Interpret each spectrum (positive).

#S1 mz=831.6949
**+++ (> 33 %)** 184.0734
**++ (8–33 %)** 117.0919 [C6H13O2+] 143.0043 147.0789 174.1258 204.0813 [C15H10N+] 277.2370 [C15H33O4+] 355.1794 525.3438 534.7623 604.0410 627.0023 688.6354 [C41H87NO4P+] 689.7104 692.4539 821.5426 827.9702 829.0366
Annotation: A weak lead: SM 42:0;O4, C47H97N2O8P, [M+H-H2O]+. Confidence 0.63. It comes off at 420 s.

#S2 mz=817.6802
**+++ (> 33 %)** 184.0726
**++ (8–33 %)** 86.0930 124.9413 185.0808 [C9H13O4+] 186.0753 240.1320 285.1903 313.0511 358.1411 434.9230 455.9192 615.9954 762.5031
**+ (≤ 8 %)** 151.0101 181.1970 440.9716 675.6400 798.5736
Annotation: Probably PC O-38:2, C46H90NO7P, as [M+NH4]+. Confidence 0.74. It comes off at 441 s.

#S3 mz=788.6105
**+++ (> 33 %)** 184.0745
**++ (8–33 %)** 86.1009 102.0927 [C5H12NO+] 126.0549 [C6H8NO2+] 136.0732 157.0246 173.0024 177.1132 185.0791 186.0799 267.2699 [C18H35O+] 291.2077 [C15H32O3P+] 336.1590 449.2214 531.1420 651.0162 689.6395 771.6934
Annotation: Best ion formula, uncertain: C44H87NO8P+. This scan alone may not settle the call. Confidence 0.87. It comes off at 449 s.

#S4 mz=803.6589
**+++ (> 33 %)** 184.0735
**++ (8–33 %)** 80.9488 125.0013 131.1719 185.0770 281.8398 413.2490 451.2748 590.5832 801.6812
**+ (≤ 8 %)** 128.9841 222.0763 [C11H12NO4+] 314.0401 347.1220 421.4847 567.1777 646.5291 744.5889 [C42H83NO7P+]
Annotation: Best ion formula, uncertain: C45H92N2O7P+. It comes off at 468 s.

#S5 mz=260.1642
**+++ (> 33 %)** 147.0675 175.0631 260.1642 [C16H22NO2+ (precursor)]
**++ (8–33 %)** 105.0726 119.0727 130.0656 [C9H8N+] 131.0082 131.1356 146.0597 [C9H8NO+] 147.0403 172.0728 176.0380 176.0646 177.0549 178.1198 188.0708 [C11H10NO2+] 189.0894 237.9777
Annotation: [M+H]+ of C16H21NO2; best candidate, uncertain: 2-heptyl-3-hydroxy-4(1H)-Quinolone, CCCCCCCc1nc2ccccc2c(O)c1O. Confidence 0.55. It comes off at 478 s.
Chance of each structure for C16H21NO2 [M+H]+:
- 2-heptyl-3-hydroxy-4(1H)-Quinolone, CCCCCCCc1nc2ccccc2c(O)c1O: 0.55
- none of these: 0.45

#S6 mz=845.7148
**+++ (> 33 %)** 184.0729
**++ (8–33 %)** 124.9992 137.1302 142.1214 [C8H16NO+] 145.0872 [C7H13O3+] 181.0581 185.0828 225.1323 242.2902 323.3342 352.2783 414.0419 599.4866 661.5009 661.6381 662.6283 [C46H80NO+] 666.4747 703.6461
Annotation: A weak lead: PC O-40:2, C48H94NO7P, [M+NH4]+. This scan alone may not settle the call. Confidence 0.69. It comes off at 479 s.

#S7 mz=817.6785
**+++ (> 33 %)** 184.0745
**++ (8–33 %)** 185.0730 675.6336 817.6668
**+ (≤ 8 %)** 118.0857 [C5H12NO2+] 125.0006 [C2H6O4P+] 183.9369 184.0205 186.0818 187.1455 191.1011 [C7H15N2O4+] 301.1247 429.2462 633.5803 700.9437 738.6083 814.6402 815.6827
Annotation: Best ion formula, uncertain: C46H94N2O7P+. Class: Glycerophospholipids. Confidence 0.74. It comes off at 481 s.

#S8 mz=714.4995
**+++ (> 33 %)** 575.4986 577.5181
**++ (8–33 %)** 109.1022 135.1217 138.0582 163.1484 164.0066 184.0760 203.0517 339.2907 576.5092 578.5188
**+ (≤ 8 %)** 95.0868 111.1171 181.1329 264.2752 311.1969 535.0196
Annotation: Low-mass fragments fit 163.1484 C12H19+, 111.1171 C8H15+, 109.1022 C8H13+, 95.0868 C7H11+. Formula: undetermined. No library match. It comes off at 486 s.

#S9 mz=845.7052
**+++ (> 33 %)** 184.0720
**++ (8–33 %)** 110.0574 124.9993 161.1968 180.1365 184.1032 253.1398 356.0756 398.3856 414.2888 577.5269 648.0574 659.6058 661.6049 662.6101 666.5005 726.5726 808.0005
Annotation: Best ion formula, uncertain: C48H98N2O7P+. This scan alone may not settle the call. It comes off at 489 s.

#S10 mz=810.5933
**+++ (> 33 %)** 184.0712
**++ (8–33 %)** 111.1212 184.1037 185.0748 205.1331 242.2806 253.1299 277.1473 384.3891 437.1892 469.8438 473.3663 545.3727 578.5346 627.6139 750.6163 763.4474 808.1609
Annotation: Best ion formula, uncertain: C44H86NNaO8P+. This ion alone may not settle the call. Confidence 0.83. It comes off at 496 s.

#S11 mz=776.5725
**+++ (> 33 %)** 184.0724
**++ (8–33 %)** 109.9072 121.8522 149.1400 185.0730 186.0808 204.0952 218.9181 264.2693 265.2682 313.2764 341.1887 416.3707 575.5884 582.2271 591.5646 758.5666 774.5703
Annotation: Low-mass fragments fit 149.1400 C5H17N4O+. Formula: undetermined. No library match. It comes off at 497 s.

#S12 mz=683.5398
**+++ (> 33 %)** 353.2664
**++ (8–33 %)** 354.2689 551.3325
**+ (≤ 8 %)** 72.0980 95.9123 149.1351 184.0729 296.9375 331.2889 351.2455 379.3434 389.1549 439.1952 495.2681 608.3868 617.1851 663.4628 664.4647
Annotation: The ion is C38H76NaO8+. This scan alone may not settle the call. Confidence 0.91. It comes off at 504 s.

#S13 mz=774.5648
**+++ (> 33 %)** 184.0737
**++ (8–33 %)** 55.9867 95.0858 [C7H11+] 98.9043 121.0986 185.0793 195.0020 233.1816 383.2409 [C21H35O6+] 441.2894 517.7763 634.5913 663.4248 738.4786 754.6204 758.5663 759.5577 774.5616 [C42H81NO9P+ (precursor)]
Annotation: Probably PC 34:2;O, C42H80NO9P, as [M+H]+. Confidence 0.74. It comes off at 507 s.

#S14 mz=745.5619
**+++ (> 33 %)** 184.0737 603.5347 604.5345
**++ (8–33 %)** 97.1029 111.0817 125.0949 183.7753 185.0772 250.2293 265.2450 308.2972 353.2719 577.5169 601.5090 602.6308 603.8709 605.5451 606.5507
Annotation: Low-mass fragments fit 111.0817 C7H11O+. Formula: undetermined. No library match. It comes off at 526 s.

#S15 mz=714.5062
**+++ (> 33 %)** 575.5054 [C37H67O4+] 577.5176 [C37H69O4+]
**++ (8–33 %)** 95.0843 [C7H11+] 265.2451 282.2774 [C18H36NO+] 313.2759 576.5037 578.5230
**+ (≤ 8 %)** 93.0740 99.0804 [C6H11O+] 109.1016 [C8H13+] 111.1236 137.1327 [C10H17+] 164.0106 [C4H7NO4P+] 239.2353 [C16H31O+] 308.2868 574.4992 [C33H69NO4P+] 714.5088 [C39H73NO8P+ (precursor)]
Annotation: Best ion formula, uncertain: C39H73NO8P+. This scan alone may not settle the call. Confidence 0.77. It comes off at 527 s.

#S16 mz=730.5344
**+++ (> 33 %)** 184.0745
**++ (8–33 %)** 87.0457 95.0849 [C7H11+] 109.1002 [C8H13+] 185.0770 204.0928 251.2301 370.0094 471.3929 479.3241 589.5157 [C38H69O4+] 590.5110 591.5289 592.5324 628.5418 [C37H75NO4P+] 685.4351 686.4391 687.4390
Annotation: Best ion formula, uncertain: C40H77NO8P+. This scan alone may not settle the call. Confidence 0.77. It comes off at 535 s.

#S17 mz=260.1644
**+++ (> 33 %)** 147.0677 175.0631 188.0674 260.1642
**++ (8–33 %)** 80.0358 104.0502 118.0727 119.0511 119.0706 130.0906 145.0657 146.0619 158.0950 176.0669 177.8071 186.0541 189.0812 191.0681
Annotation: [M+H]+ of C16H21NO2; probably 2-heptyl-3-hydroxy-4(1H)-Quinolone, CCCCCCCc1nc2ccccc2c(O)c1O or a near isomer. It comes off at 543 s.

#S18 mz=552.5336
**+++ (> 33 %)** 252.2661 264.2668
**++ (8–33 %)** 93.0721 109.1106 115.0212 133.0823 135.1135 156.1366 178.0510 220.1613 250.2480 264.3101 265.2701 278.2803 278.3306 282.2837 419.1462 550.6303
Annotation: Likely formula C35H69NO3 ([M+H]+, ion C35H70NO3+). Much of the strong signal is not assigned to this ion. It comes off at 554 s.

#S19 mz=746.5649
**+++ (> 33 %)** 184.0744 603.5353 [C39H71O4+] 605.5429
**++ (8–33 %)** 121.0985 185.0762 191.1862 259.2069 [C18H27O+] 265.2520 [C18H33O+] 308.2951 [C20H38NO+] 340.2897 557.6649 559.4958 566.7379 602.5300 [C35H73NO4P+] 604.5412 606.4371 607.5368 607.5712 [C39H75O4+]
Annotation: Best ion formula, uncertain: C41H81NO8P+. Confidence 0.74. It comes off at 557 s.

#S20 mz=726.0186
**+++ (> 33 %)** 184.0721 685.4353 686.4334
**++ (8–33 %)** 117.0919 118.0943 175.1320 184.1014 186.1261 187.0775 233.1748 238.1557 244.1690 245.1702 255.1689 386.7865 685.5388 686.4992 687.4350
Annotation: Low-mass fragments fit 117.0919 C6H13O2+. Formula: undetermined. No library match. It comes off at 560 s.

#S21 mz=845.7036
**+++ (> 33 %)** 184.0740
**++ (8–33 %)** 86.0950 87.0438 [C4H7O2+] 97.1017 [C7H13+] 99.9508 130.0815 154.9812 183.1262 185.0848 204.0814 [C15H10N+] 305.9843 556.4595 659.6465 661.6163 [C43H81O4+] 662.6040 [C42H80NO4+] 687.6178
**+ (≤ 8 %)** 366.1346 841.7092
Annotation: A weak lead: PC O-40:2, C48H94NO7P, [M+NH4]+. This scan alone may not settle the call. Confidence 0.67. It comes off at 564 s.

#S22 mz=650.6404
**+++ (> 33 %)** 264.2687 [C18H34N+]
**++ (8–33 %)** 105.8749 197.1358 237.0158 253.2678 265.2722 282.2875 283.2831 351.3797 633.6251 647.4334
**+ (≤ 8 %)** 153.1823 175.1293 220.2172 222.9780 252.2649 631.6101 648.6240
Annotation: Probably Cer 42:1;O2, C42H83NO3, as [M+H]+. Confidence 0.74. It comes off at 571 s.

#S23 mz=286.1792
**+++ (> 33 %)** 146.0589 [C9H8NO+] 175.0631 186.0555 [C11H8NO2+] 188.0705 [C11H10NO2+] 286.1824 [C18H24NO2+ (precursor)]
**++ (8–33 %)** 104.0551 130.0655 [C9H8N+] 146.0247 147.0696 174.0578 187.0563 190.0718 199.0625 200.0686 202.0804 203.0998 210.2208 210.8843
Annotation: Likely formula C18H23NO2 ([M+H]+, ion C18H24NO2+). Class: Quinolines and derivatives. Confidence 0.89. It comes off at 577 s.
Chance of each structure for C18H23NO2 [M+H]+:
- 1-hydroxy-2-(non-1-en-1-yl)quinolin-4-one, CCCCCCCC=Cc1cc(=O)c2ccccc2n1O: 0.30
- CCCCCCCC=Cc1[nH]c2ccccc2c(=O)c1O (in silico): 0.12
- none of these: 0.58

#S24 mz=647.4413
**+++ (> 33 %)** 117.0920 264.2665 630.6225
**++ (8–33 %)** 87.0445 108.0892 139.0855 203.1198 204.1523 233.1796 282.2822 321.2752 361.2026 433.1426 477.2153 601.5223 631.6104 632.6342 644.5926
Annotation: Low-mass fragments fit 117.0920 C6H13O2+, 87.0445 C4H7O2+. Formula: undetermined. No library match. It comes off at 580 s.

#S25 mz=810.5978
**+++ (> 33 %)** 184.0736
**++ (8–33 %)** 123.1239 146.9801 166.8099 167.0513 184.1016 185.0758 185.1169 [C10H17O3+] 264.2632 266.3023 440.0127 506.4003 [C27H57NO5P+] 605.5435 616.6010 [C41H78NO2+] 632.6301 810.5868
**+ (≤ 8 %)** 165.0661 264.2109
Annotation: Probably PC 38:4, C46H84NO8P, as [M+H]+. Confidence 0.79. It comes off at 585 s.

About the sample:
Mass spectrometer: maXis
Run type: blank
Data set: CF Strains ASM Media
